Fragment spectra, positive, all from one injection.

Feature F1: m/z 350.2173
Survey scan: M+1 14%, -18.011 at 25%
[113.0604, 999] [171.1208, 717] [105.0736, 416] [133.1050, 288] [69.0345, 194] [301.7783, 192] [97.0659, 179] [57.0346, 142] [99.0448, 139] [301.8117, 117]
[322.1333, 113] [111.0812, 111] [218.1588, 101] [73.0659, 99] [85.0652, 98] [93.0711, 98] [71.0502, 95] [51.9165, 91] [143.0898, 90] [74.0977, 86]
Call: Tentative composition C16H32NO7+. A better scan would help confirm this. Eluted at 0.5 min. Energy setting: 40.

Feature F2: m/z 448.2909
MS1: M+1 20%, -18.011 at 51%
[88.1130, 999][C5H14N+] [97.0658, 588][C6H9O+] [102.1286, 517][C6H16N+] [99.0451, 393][C5H7O2+] [123.0811, 381][C8H11O+] [74.0974, 252][C4H12N+] [301.7896, 239] [113.0609, 232][C6H9O2+] [69.0709, 197][C5H9+] [83.0868, 161][C6H11+]
[115.0764, 141][C6H11O2+] [109.1017, 136][C8H13+]
Call: Tentative composition C22H42NO8+. Confidence 0.51. Eluted at 0.6 min. Energy setting: 40.

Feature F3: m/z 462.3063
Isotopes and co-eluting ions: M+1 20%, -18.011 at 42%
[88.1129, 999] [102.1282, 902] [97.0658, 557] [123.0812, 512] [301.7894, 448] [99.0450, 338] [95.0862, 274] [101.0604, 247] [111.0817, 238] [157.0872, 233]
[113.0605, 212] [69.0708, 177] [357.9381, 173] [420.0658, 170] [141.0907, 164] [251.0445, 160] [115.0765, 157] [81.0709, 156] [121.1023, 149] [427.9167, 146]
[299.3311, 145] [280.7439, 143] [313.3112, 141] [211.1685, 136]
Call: Tentative formulas, best first: C23H44NO8+, score 0.83. Assuming C23H44NO8+: assigned ions: 313.3112 C20H41O2+, 157.0872 C8H13O3+, 123.0812 C8H11O+, 121.1023 C9H13+, 115.0765 C6H11O2+, 113.0605 C6H9O2+, 111.0817 C7H11O+, 101.0604 C5H9O2+, 99.0450 C5H7O2+, 97.0658 C6H9O+, 95.0862 C7H11+, 81.0709 C6H9+, 69.0708 C5H9+. Eluted at 0.6 min. Energy setting: 40.

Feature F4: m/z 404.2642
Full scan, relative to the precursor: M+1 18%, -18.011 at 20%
[88.1129, 999] [99.0445, 682][C5H7O2+] [102.1283, 531] [123.0809, 497][C8H11O+] [97.0658, 458][C6H9O+] [109.0657, 275][C7H9O+] [74.0972, 252] [157.0855, 252] [113.0601, 228][C6H9O2+] [101.0605, 215][C5H9O2+]
[169.0860, 213] [404.2666, 210][precursor] [60.0817, 176] [81.0707, 162][C6H9+] [341.1953, 158] [111.0807, 156][C7H11O+] [95.0865, 152][C7H11+] [115.0754, 131][C6H11O2+] [107.0858, 125][C8H11+] [137.0971, 121][C9H13O+]
[121.1016, 119][C9H13+] [80.0137, 113] [93.0705, 111][C7H9+] [246.7471, 106] [55.0556, 100] [69.0706, 97][C5H9+]
Call: Composition C20H38NO7+; not identified further. A better scan would help confirm this. Confidence 0.91. Eluted at 0.5 min. Energy setting: 40.

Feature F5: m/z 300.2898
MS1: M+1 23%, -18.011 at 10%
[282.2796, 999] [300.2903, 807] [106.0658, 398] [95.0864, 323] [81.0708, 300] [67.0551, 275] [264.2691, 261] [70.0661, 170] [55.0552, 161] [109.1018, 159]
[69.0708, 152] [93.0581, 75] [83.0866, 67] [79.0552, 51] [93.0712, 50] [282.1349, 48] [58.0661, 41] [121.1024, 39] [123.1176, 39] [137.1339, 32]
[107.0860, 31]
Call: Likely formula C18H37NO2 ([M+H]+, ion C18H38NO2+). Eluted at 0.6 min. Energy setting: 40.

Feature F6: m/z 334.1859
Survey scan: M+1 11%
[97.0655, 999][C6H9O+] [113.0601, 683][C6H9O2+] [101.0605, 433][C5H9O2+] [115.0757, 274][C6H11O2+] [55.0552, 234][C4H7+] [81.0708, 232][C6H9+] [111.0812, 228][C7H11O+] [95.0864, 215][C7H11+] [99.0448, 199][C5H7O2+] [69.0712, 191][C5H9+]
[57.0344, 191][C3H5O+] [123.0809, 188][C8H11O+] [59.0501, 187][C3H7O+] [67.0552, 171][C5H7+] [79.0551, 168][C6H7+] [102.0918, 160] [169.0868, 158][C9H13O3+] [131.0712, 151][C6H11O3+] [149.0600, 148][C9H9O2+] [93.0707, 131][C7H9+]
[73.0660, 122][C4H9O+] [111.0450, 118][C6H7O2+] [109.0654, 110][C7H9O+] [125.0599, 107][C7H9O2+] [301.8010, 103] [155.1093, 102] [123.1169, 100][C9H15+] [63.9335, 90] [60.0258, 77]
Call: Likely formula C15H24O7 ([M+NH4]+, ion C15H28NO7+). Confidence 0.88. Eluted at 0.5 min. Energy setting: 40.
Possible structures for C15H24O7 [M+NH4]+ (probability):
  CC1(C)OCC(C2OC(C)(C)OC2C2OC(C)(C)OC2=O)O1 (11%)
  something else (89%)

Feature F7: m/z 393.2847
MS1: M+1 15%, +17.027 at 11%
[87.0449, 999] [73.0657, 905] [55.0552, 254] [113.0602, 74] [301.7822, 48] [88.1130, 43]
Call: Tentative formulas, best first: C20H41O7+, score 0.89. If right, neutral C20H40O7, [M+H]+. Assuming C20H41O7+: main product ions: 113.0602 C6H9O2+, 87.0449 C4H7O2+, 73.0657 C4H9O+, 55.0552 C4H7+. Eluted at 0.6 min. Energy setting: 40.

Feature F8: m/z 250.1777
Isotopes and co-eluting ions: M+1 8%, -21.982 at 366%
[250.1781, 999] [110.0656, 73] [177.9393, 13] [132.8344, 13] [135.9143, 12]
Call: Composition C13H25NNaO2+; not identified further. This ion alone may not settle the call. Eluted at 0.5 min. Energy setting: 40.

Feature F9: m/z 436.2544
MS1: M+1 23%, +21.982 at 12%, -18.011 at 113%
[113.0603, 999][C6H9O2+] [74.0977, 261][C4H12N+] [99.0450, 212][C5H7O2+] [97.0658, 157][C6H9O+] [123.0811, 118][C8H11O+] [88.1131, 113][C5H14N+] [301.8048, 94] [69.0343, 90][C4H5O+] [377.0352, 89] [75.1071, 81]
[209.2108, 80] [78.9598, 78] [300.8643, 75] [110.8986, 75] [139.8528, 74]
Call: Tentative composition C20H38NO9+. This ion alone may not settle the call. Confidence 0.58. Eluted at 0.5 min. Energy setting: 40.

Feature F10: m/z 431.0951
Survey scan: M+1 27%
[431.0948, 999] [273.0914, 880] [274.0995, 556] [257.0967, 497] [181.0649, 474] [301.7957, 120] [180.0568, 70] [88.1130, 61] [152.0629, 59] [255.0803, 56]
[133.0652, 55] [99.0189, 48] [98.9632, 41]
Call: Low-mass fragments fit 88.1130 C5H14N+. Eluted at 0.6 min. Energy setting: 40.

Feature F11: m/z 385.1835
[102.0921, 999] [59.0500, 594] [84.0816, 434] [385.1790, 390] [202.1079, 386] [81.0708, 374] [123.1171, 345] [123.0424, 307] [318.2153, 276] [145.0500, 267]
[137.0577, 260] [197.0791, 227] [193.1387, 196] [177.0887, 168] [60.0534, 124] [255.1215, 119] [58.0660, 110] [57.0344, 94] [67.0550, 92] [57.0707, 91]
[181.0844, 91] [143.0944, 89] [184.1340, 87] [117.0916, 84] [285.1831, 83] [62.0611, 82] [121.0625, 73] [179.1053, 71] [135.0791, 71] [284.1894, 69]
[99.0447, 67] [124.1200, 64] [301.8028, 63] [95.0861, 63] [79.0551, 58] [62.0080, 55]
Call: Low-mass fragments fit 123.1171 C9H15+, 117.0916 C6H13O2+, 102.0921 C5H12NO+, 99.0447 C5H7O2+, 95.0861 C7H11+, 84.0816 C5H10N+, 81.0708 C6H9+, 79.0551 C6H7+, 67.0550 C5H7+, 59.0500 C3H7O+, 58.0660 C3H8N+, 57.0707 C4H9+. Possible markers: 84.0816 (lysine or pipecolate immonium). The spectrum may be mixed. Eluted at 0.5 min. Energy setting: 40.

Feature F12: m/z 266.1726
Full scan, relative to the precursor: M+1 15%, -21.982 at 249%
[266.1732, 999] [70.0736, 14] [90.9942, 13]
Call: Composition C13H25NNaO3+; not identified further. This ion alone may not settle the call. Eluted at 0.5 min. Energy setting: 40.

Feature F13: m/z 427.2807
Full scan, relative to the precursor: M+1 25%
[58.0661, 999][C3H8N+] [427.2833, 692][precursor] [81.0707, 209][C6H9+] [123.1172, 157][C9H15+] [140.1438, 90][C9H18N+] [123.0424, 77] [380.2818, 73] [181.0838, 61][C5H13N2O5+] [258.1709, 46][C13H24NO4+] [179.1039, 46][C6H15N2O4+]
[84.0814, 45][C5H10N+] [195.0983, 45][C6H15N2O5+] [102.1282, 43][C6H16N+] [295.1525, 38] [263.3060, 34] [95.0867, 33] [276.0560, 32] [383.4079, 30]
Call: Likely formula C22H38N2O6 ([M+H]+, ion C22H39N2O6+). Confidence 0.74. Eluted at 0.5 min. Energy setting: 40.

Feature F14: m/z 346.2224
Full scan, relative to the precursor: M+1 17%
[99.0450, 999][C5H7O2+] [301.7874, 740] [109.1024, 732][C8H13+] [97.0656, 659][C6H9O+] [95.0864, 613][C7H11+] [127.0564, 560] [113.0602, 413][C6H9O2+] [77.9424, 390] [139.0764, 389][C8H11O2+] [346.2247, 379][precursor]
[137.0968, 354][C9H13O+] [246.2823, 348] [109.0650, 346][C7H9O+] [123.0809, 344][C8H11O+] [157.0877, 335][C8H13O3+] [211.1509, 334] [81.0707, 329][C6H9+] [157.8277, 326] [155.1075, 308][C9H15O2+] [60.0819, 300][C3H10N+]
Call: Tentative composition C17H32NO6+. A better scan would help confirm this. Confidence 0.74. Eluted at 0.5 min. Energy setting: 40.

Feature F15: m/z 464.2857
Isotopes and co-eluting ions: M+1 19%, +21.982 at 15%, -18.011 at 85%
[102.1286, 999][C6H16N+] [301.7828, 286] [99.0449, 273][C5H7O2+] [97.0657, 254][C6H9O+] [123.0811, 184][C8H11O+] [88.1131, 173][C5H14N+] [113.0604, 153][C6H9O2+] [115.0765, 141][C6H11O2+] [55.0552, 130][C4H7+] [85.1021, 130][C6H13+]
[95.0865, 123][C7H11+] [81.0711, 118][C6H9+] [74.0973, 116][C4H12N+] [69.0712, 107][C5H9+] [109.0653, 97][C7H9O+] [206.1697, 95] [176.9424, 87]
Call: Tentative composition C22H42NO9+. This ion alone may not settle the call. Confidence 0.74. Eluted at 0.6 min. Energy setting: 40.

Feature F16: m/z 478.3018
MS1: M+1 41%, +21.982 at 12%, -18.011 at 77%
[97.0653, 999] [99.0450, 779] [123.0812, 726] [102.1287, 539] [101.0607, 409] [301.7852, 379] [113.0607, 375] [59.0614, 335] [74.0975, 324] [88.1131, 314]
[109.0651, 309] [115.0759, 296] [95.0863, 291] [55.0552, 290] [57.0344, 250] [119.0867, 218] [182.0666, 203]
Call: Tentative formulas, best first: C23H44NO9+, score 0.69. Assuming C23H44NO9+: assigned ions: 182.0666 C5H12NO6+, 123.0812 C8H11O+, 119.0867 C9H11+, 115.0759 C6H11O2+, 113.0607 C6H9O2+, 109.0651 C7H9O+, 102.1287 C6H16N+, 101.0607 C5H9O2+, 99.0450 C5H7O2+, 97.0653 C6H9O+, 95.0863 C7H11+, 88.1131 C5H14N+, 74.0975 C4H12N+, 57.0344 C3H5O+, 55.0552 C4H7+. Eluted at 0.5 min. Energy setting: 40.

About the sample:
Source: Homo sapiens; Rickettsia parkeri
Mass spectrometer: Thermo Q Exactive HF hybrid Orbitrap
Strain: A549
Treatment: Rickettsia parkeri infection
Time: 4 days
Material: A549 cells
Project: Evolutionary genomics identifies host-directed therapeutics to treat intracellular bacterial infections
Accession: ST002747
